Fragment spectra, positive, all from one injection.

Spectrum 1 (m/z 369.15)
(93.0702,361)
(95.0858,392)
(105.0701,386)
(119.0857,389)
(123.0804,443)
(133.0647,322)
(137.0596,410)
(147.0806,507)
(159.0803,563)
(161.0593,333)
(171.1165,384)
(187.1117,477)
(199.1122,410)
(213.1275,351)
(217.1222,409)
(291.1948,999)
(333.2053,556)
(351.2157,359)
Low-mass fragments fit 171.1165 C13H15+, 123.0804 C8H11O+, 119.0857 C9H11+, 105.0701 C8H9+, 95.0858 C7H11+, 93.0702 C7H9+. No confident formula. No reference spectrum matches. Eluted at 104 s.

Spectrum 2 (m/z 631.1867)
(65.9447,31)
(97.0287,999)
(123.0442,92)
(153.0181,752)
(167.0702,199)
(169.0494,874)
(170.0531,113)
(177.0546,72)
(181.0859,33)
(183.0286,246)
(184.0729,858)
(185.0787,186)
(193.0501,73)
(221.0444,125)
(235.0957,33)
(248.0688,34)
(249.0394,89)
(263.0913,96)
Low-mass fragments fit 123.0442 C7H7O2+, 97.0287 C5H5O2+. No confident formula. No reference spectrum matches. Eluted at 109 s.

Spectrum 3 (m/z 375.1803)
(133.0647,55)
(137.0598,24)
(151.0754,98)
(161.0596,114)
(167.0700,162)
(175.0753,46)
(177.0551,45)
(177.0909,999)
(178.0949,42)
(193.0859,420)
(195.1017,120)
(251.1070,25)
No confident formula. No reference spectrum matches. Eluted at 107 s.

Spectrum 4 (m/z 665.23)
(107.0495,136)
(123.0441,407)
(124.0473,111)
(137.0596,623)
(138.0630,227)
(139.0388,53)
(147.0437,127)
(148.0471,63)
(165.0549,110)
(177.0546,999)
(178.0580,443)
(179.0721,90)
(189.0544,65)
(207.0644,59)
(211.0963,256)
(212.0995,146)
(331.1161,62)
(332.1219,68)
Low-mass fragments fit 139.0388 C7H7O3+, 123.0441 C7H7O2+, 107.0495 C7H7O+. No confident formula. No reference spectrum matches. Eluted at 107 s.

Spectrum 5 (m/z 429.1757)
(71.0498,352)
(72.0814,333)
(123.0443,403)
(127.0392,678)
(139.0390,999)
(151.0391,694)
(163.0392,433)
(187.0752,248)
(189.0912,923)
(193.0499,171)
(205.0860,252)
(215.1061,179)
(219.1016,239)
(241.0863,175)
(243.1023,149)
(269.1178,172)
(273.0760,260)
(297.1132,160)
Low-mass fragments fit 139.0390 C7H7O3+, 127.0392 C6H7O3+, 123.0443 C7H7O2+, 72.0814 C4H10N+, 71.0498 C4H7O+. No confident formula. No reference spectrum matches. Eluted at 92 s.

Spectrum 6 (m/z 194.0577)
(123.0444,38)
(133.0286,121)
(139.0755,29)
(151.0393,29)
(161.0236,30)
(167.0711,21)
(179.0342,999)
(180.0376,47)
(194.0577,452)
Likely calcium adduct ion: CaC4H14N2O4+. Eluted at 87 s.

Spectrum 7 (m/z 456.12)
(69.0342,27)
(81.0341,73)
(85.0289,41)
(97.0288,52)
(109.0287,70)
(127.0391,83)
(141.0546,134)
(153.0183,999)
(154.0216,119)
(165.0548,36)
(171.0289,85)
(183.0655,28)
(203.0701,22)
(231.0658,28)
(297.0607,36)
Tentative composition C20H23O12+. The selected precursor is its M+1 isotope peak. Eluted at 94 s.

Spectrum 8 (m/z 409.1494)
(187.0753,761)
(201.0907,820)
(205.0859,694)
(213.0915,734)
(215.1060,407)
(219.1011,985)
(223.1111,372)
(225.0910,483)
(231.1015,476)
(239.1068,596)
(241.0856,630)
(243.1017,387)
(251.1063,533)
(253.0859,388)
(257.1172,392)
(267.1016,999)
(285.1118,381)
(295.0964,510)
No confident formula. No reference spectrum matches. Eluted at 110 s.

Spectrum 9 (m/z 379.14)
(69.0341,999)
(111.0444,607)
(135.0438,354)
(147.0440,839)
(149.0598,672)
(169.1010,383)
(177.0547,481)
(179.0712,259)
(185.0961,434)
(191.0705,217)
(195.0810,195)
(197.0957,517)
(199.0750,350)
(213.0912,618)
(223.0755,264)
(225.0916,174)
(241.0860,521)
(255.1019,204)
Low-mass fragments fit 169.1010 C13H13+, 111.0444 C6H7O2+, 69.0341 C4H5O+. No confident formula. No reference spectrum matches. Eluted at 119 s.

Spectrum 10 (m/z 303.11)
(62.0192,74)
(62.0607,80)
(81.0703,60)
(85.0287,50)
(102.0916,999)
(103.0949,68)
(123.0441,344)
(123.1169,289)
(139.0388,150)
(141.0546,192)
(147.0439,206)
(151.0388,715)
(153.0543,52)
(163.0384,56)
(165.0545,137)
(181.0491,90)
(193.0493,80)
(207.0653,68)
Low-mass fragments fit 141.0546 C7H9O3+, 139.0388 C7H7O3+, 123.1169 C9H15+, 123.0441 C7H7O2+, 102.0916 C5H12NO+, 85.0287 C4H5O2+, 81.0703 C6H9+, 62.0607 C2H8NO+. No confident formula. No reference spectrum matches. Eluted at 63 s.

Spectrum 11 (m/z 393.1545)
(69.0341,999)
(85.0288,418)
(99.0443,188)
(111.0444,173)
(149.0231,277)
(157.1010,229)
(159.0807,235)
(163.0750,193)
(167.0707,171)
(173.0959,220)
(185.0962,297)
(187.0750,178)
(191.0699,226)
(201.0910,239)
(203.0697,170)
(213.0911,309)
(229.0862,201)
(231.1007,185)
Low-mass fragments fit 167.0707 C9H11O3+, 157.1010 C12H13+, 111.0444 C6H7O2+, 99.0443 C5H7O2+, 85.0288 C4H5O2+, 69.0341 C4H5O+. No confident formula. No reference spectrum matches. Eluted at 84 s.

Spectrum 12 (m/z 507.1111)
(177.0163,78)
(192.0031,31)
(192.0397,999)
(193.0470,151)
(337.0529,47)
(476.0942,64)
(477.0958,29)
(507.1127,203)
No confident formula. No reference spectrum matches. Eluted at 78 s.

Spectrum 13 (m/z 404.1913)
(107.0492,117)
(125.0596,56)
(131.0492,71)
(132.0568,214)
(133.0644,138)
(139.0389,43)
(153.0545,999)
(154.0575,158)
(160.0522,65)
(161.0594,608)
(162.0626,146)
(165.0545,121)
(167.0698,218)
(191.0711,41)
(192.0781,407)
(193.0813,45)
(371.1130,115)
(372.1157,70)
Low-mass fragments fit 153.0545 C8H9O3+, 125.0596 C7H9O2+, 107.0492 C7H7O+. No confident formula. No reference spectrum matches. Eluted at 96 s.

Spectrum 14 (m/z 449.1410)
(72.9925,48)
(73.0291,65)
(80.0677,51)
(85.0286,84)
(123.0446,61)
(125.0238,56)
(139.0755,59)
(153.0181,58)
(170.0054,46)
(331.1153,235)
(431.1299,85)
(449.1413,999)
Low-mass fragments fit 125.0238 C6H5O3+, 123.0446 C7H7O2+, 85.0286 C4H5O2+, 73.0291 C3H5O2+, 72.9925 C2HO3+. No confident formula. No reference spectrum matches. Eluted at 105 s.

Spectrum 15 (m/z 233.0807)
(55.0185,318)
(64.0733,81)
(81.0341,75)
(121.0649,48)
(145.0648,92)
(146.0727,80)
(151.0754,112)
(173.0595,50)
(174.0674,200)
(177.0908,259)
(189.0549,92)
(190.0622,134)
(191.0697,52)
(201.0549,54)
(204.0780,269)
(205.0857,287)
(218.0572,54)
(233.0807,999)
Low-mass fragments fit 121.0649 C8H9O+, 81.0341 C5H5O+. No confident formula. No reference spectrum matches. Eluted at 77 s.

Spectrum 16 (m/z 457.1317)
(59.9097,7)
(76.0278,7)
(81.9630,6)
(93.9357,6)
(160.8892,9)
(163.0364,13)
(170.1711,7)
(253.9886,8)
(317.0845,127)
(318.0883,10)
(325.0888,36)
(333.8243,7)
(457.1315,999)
No confident formula. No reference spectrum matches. Eluted at 64 s.

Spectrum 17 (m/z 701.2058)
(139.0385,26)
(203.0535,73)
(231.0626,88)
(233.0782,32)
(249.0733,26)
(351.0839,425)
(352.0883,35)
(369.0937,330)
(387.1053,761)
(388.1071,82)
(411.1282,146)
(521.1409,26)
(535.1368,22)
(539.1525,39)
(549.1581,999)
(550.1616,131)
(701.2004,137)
No confident formula. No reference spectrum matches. Eluted at 80 s.

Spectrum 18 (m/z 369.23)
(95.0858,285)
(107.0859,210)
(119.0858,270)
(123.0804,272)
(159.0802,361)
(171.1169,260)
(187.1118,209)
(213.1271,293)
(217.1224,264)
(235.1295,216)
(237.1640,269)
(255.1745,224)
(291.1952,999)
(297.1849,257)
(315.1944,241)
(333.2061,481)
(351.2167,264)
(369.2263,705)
Low-mass fragments fit 171.1169 C13H15+, 123.0804 C8H11O+, 119.0858 C9H11+, 107.0859 C8H11+, 95.0858 C7H11+. No confident formula. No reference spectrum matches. Eluted at 103 s.

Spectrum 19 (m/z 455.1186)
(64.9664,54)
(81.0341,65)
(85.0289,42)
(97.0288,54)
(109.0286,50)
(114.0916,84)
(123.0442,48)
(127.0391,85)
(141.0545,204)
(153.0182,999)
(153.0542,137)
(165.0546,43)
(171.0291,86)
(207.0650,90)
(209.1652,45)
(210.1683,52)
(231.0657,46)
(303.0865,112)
Low-mass fragments fit 171.0291 C7H7O5+, 141.0545 C7H9O3+, 127.0391 C6H7O3+, 114.0916 C6H12NO+, 109.0286 C6H5O2+, 97.0288 C5H5O2+, 81.0341 C5H5O+. No confident formula. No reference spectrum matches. Eluted at 97 s.

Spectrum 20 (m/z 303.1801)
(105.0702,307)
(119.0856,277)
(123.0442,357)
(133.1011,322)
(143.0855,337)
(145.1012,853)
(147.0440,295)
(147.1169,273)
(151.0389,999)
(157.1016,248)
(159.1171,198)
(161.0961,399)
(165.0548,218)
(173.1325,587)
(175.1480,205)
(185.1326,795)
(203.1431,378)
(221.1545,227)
Low-mass fragments fit 157.1016 C12H13+, 105.0702 C8H9+. No confident formula. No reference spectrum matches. Eluted at 77 s.

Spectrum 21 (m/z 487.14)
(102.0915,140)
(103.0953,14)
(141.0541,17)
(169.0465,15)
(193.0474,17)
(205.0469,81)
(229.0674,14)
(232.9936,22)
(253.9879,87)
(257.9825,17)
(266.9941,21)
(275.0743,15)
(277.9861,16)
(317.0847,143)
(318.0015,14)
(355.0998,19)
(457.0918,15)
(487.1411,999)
Low-mass fragments fit 102.0915 C5H12NO+. No confident formula. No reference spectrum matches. Eluted at 66 s.

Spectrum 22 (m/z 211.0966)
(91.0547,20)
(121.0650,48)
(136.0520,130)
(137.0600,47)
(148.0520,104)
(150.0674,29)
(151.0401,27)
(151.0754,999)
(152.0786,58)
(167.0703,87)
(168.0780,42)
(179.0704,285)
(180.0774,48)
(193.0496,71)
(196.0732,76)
No confident formula. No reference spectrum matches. Eluted at 81 s.

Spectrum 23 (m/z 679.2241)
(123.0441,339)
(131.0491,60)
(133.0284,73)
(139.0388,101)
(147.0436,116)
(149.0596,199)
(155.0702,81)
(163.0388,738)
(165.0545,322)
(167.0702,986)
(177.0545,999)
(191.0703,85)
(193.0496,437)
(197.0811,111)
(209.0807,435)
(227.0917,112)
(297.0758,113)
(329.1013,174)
Low-mass fragments fit 155.0702 C8H11O3+, 139.0388 C7H7O3+, 123.0441 C7H7O2+. No confident formula. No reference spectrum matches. Eluted at 90 s.

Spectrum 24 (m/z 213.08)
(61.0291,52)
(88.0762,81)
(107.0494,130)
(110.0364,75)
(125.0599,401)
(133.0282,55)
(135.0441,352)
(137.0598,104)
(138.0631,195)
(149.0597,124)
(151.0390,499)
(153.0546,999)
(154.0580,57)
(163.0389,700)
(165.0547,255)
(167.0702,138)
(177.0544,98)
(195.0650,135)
Low-mass fragments fit 107.0494 C7H7O+. No confident formula. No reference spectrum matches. Eluted at 66 s.

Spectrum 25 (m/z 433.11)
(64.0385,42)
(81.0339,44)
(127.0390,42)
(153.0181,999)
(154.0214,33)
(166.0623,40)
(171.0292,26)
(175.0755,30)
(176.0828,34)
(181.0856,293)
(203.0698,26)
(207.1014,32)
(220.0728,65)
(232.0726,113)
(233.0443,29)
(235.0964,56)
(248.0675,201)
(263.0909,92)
No confident formula. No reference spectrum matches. Eluted at 108 s.

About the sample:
Organism: Euphorbiaceae
Acquired on: Q-Exactive Plus
Preparation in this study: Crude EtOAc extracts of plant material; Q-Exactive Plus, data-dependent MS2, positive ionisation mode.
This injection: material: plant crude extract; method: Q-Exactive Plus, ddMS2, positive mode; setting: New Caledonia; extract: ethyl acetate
Data set: New Caledonian Euphorbiaceae part1
